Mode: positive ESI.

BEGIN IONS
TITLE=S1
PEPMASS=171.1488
55.0548 5 C4H7+
56.0500 21 C3H6N+
67.0545 2
69.0576 1
72.0447 5 C3H6NO+ loss of C6H13N
84.0811 100 C5H10N+ loss of C4H9NO
130.0867 34
171.1505 2 C9H19N2O+ precursor
END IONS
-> Likely formula C9H18N2O ([M+H]+, ion C9H19N2O+). Confidence 0.71. It comes off at 1021 s. Collision energy 53.
Candidates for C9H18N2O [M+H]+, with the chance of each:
- 3-Cyclohexyl-1,1-dimethylurea, CN(C)C(=O)NC1CCCCC1 22%
- something else 78%

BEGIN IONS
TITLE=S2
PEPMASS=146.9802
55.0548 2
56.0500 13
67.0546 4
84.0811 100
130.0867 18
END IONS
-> Unknown. The spectrum may be mixed. It comes off at 1022 s. Collision energy 53.

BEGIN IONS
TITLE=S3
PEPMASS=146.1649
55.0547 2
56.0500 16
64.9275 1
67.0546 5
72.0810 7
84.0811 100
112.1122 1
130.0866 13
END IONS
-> Likely formula C7H19N3 ([M+H]+, ion C7H20N3+). Much of the strong signal is not assigned to this ion. It comes off at 1021 s. Collision energy 53.

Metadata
Source: Rattus norvegicus
MS platform: Thermo Q Exactive Orbitrap
Material: serum
Health: control (group housed)
Time: 3 weeks treatment
Treatment: vehicle (saline)
Sample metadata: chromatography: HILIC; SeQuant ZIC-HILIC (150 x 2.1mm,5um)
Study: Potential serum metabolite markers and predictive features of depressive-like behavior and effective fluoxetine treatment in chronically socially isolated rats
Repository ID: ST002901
